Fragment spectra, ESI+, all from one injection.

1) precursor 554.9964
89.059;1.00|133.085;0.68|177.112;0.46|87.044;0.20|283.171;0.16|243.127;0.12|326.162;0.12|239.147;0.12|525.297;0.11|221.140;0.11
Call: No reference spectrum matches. No confident formula. Small ions: 89.059 C4H9O2+, 87.044 C4H7O2+. Commonly read as 89.059 (polyethylene glycol unit), though other structures fit. RT 3.8 min.

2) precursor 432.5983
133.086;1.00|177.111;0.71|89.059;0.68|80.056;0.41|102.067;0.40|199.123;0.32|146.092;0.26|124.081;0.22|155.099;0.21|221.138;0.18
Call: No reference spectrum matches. No confident formula. Small ions: 89.059 C4H9O2+. Commonly read as 89.059 (polyethylene glycol unit), though other structures fit. RT 3.8 min.

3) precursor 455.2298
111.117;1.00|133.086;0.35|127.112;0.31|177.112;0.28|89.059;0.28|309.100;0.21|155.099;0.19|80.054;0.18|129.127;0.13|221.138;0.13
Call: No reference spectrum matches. Candidate ion formulas, none certain: C20H41O7P2+ 0.14. Small ions: 129.127 C8H17O+, 127.112 C8H15O+, 111.117 C8H15+, 89.059 C4H9O2+. Commonly read as 89.059 (polyethylene glycol unit), though other structures fit. RT 3.9 min.

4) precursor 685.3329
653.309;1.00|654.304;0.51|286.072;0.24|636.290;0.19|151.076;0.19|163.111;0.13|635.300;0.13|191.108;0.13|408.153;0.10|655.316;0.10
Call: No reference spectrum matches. No confident formula. RT 3.9 min.

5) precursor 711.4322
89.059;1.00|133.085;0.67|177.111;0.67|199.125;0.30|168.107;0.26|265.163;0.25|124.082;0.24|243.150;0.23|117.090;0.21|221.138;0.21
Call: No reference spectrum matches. No confident formula. Small ions: 89.059 C4H9O2+. Commonly read as 89.059 (polyethylene glycol unit), though other structures fit. RT 4.2 min.

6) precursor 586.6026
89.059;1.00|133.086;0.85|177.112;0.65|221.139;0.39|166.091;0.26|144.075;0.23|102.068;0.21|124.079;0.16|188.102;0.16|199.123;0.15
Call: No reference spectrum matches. No confident formula. Small ions: 89.059 C4H9O2+. Commonly read as 89.059 (polyethylene glycol unit), though other structures fit. RT 4.2 min.

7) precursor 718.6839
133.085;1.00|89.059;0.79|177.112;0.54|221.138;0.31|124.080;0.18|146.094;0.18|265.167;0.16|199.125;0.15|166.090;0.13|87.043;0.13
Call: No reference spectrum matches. No confident formula. Small ions: 89.059 C4H9O2+, 87.043 C4H7O2+. Commonly read as 89.059 (polyethylene glycol unit), though other structures fit. RT 4.4 min.

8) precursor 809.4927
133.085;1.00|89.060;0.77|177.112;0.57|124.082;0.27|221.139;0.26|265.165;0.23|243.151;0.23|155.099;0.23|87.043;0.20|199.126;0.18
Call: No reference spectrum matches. No confident formula. Small ions: 89.060 C4H9O2+, 87.043 C4H7O2+. Commonly read as 89.060 (polyethylene glycol unit), though other structures fit. RT 4.5 min.

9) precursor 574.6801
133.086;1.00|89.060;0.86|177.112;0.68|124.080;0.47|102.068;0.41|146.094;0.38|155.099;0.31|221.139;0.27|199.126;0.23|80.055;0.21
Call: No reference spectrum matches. No confident formula. Small ions: 89.060 C4H9O2+. Commonly read as 89.060 (polyethylene glycol unit), though other structures fit. RT 4.5 min.

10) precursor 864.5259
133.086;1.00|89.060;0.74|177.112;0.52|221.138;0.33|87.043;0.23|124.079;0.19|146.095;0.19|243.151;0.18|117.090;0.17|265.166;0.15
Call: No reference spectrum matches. No confident formula. Small ions: 89.060 C4H9O2+, 87.043 C4H7O2+. Commonly read as 89.060 (polyethylene glycol unit), though other structures fit. RT 4.5 min.

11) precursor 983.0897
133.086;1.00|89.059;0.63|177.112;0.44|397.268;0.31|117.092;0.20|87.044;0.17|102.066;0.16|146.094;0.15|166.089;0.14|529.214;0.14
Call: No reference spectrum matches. No confident formula. Small ions: 89.059 C4H9O2+, 87.044 C4H7O2+. Commonly read as 89.059 (polyethylene glycol unit), though other structures fit. RT 4.6 min.

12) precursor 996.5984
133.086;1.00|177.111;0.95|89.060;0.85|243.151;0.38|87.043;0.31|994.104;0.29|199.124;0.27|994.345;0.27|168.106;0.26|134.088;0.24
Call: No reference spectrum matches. No confident formula. Small ions: 89.060 C4H9O2+, 87.043 C4H7O2+. Commonly read as 89.060 (polyethylene glycol unit), though other structures fit. RT 4.6 min.

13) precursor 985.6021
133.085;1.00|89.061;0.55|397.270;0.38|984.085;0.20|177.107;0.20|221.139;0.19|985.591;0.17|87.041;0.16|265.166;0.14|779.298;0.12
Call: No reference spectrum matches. No confident formula. RT 4.6 min.

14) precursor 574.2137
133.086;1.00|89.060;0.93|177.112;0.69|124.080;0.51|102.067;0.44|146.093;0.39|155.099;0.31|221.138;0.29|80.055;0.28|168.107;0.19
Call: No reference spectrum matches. No confident formula. Small ions: 89.060 C4H9O2+. Commonly read as 89.060 (polyethylene glycol unit), though other structures fit. RT 4.6 min.

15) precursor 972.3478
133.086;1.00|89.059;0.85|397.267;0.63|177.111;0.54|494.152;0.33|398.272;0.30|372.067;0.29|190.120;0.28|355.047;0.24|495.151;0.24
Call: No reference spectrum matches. No confident formula. Small ions: 89.059 C4H9O2+. Commonly read as 89.059 (polyethylene glycol unit), though other structures fit. RT 4.6 min.

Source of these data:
Species: Homo sapiens
Mass spectrometer: maXis
Study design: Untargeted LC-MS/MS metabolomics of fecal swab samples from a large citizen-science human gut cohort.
Material: feces
Clinical group: unhealthy (not otherwise specified)
Extract: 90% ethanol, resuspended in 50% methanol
Study: AmericanGut3K dataset
Keywords: Fecal
Repository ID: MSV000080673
